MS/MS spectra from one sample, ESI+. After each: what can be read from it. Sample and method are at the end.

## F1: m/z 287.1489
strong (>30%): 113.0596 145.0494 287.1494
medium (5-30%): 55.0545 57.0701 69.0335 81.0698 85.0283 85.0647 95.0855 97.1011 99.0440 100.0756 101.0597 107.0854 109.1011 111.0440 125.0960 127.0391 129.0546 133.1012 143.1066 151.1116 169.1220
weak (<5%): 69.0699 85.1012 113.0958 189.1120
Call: [M+H]+ of C14H22O6; best candidate, uncertain: C=C(C)C(=O)OCCOCCOCCOC(=O)C(=C)C. This scan alone may not settle the call. tR 4.2 min.
Possible structures for C14H22O6 [M+H]+ (probability): C=C(C)C(=O)OCCOCCOCCOC(=O)C(=C)C (0.62); something else (0.38)
Assigned peaks: m/z 287.1494 C14H23O6+ (precursor); m/z 189.1120 C9H17O4+; m/z 169.1220 C10H17O2+; m/z 151.1116 C10H15O+; m/z 145.0494 C6H9O4+; m/z 143.1066 C8H15O2+; m/z 133.1012 C10H13+; m/z 129.0546 C6H9O3+; m/z 127.0391 C6H7O3+; m/z 125.0960 C8H13O+; m/z 113.0958 C7H13O+; m/z 113.0596 C6H9O2+; m/z 111.0440 C6H7O2+; m/z 109.1011 C8H13+; m/z 107.0854 C8H11+; m/z 101.0597 C5H9O2+; m/z 99.0440 C5H7O2+; m/z 97.1011 C7H13+; m/z 95.0855 C7H11+; m/z 85.1012 C6H13+; m/z 85.0647 C5H9O+; m/z 85.0283 C4H5O2+; m/z 81.0698 C6H9+; m/z 69.0699 C5H9+; m/z 69.0335 C4H5O+; m/z 57.0701 C4H9+; m/z 55.0545 C4H7+

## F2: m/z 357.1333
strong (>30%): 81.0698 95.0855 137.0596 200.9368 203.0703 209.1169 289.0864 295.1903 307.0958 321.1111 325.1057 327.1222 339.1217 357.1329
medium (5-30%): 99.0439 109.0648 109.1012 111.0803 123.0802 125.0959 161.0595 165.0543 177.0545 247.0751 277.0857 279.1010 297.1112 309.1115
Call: Tentative composition C20H21O6+. tR 4.2 min.
Assigned peaks: m/z 357.1329 C20H21O6+ (precursor); m/z 339.1217 C20H19O5+; m/z 327.1222 C19H19O5+; m/z 325.1057 C19H17O5+; m/z 321.1111 C20H17O4+; m/z 309.1115 C19H17O4+; m/z 307.0958 C19H15O4+; m/z 297.1112 C18H17O4+; m/z 289.0864 C19H13O3+; m/z 279.1010 C18H15O3+; m/z 277.0857 C18H13O3+; m/z 247.0751 C17H11O2+; m/z 209.1169 C12H17O3+; m/z 203.0703 C12H11O3+; m/z 177.0545 C10H9O3+; m/z 165.0543 C9H9O3+; m/z 161.0595 C10H9O2+; m/z 137.0596 C8H9O2+; m/z 125.0959 C8H13O+; m/z 123.0802 C8H11O+; m/z 111.0803 C7H11O+; m/z 109.1012 C8H13+; m/z 109.0648 C7H9O+; m/z 99.0439 C5H7O2+; m/z 95.0855 C7H11+; m/z 81.0698 C6H9+

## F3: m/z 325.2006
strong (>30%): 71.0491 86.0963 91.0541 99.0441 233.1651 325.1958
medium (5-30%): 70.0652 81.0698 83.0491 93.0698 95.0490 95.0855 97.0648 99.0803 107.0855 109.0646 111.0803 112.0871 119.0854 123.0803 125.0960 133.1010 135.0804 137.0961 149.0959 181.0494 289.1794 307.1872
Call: Losses from the precursor: 2 H2O to 289.1794. Small ions: 149.0959 C10H13O+, 137.0961 C9H13O+, 135.0804 C9H11O+, 133.1010 C10H13+, 125.0960 C8H13O+, 123.0803 C8H11O+, 119.0854 C9H11+, 112.0871 C5H10N3+, 111.0803 C7H11O+, 109.0646 C7H9O+, 107.0855 C8H11+, 99.0803 C6H11O+, 99.0441 C5H7O2+, 97.0648 C6H9O+, 95.0855 C7H11+, 95.0490 C6H7O+, 93.0698 C7H9+, 91.0541 C7H7+, 86.0963 C5H12N+, 83.0491 C5H7O+, 81.0698 C6H9+, 71.0491 C4H7O+, 70.0652 C4H8N+. Possible markers: 91.0541 (benzyl or tropylium), 86.0963 (leucine or isoleucine immonium), 70.0652 (proline immonium). tR 4.2 min.

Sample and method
Source given for the study: built environment
MS platform: Q Exactive
Preparation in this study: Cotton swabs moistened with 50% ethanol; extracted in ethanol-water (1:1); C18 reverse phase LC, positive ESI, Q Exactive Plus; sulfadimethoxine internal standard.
Method: C18 positive ESI Q Exactive Plus
Setting: research building
Surface location: elevator_floorButton
Extract: 50% ethanol
Material: plastic surface swab
Study: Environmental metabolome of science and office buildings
Keywords: built environment
Repository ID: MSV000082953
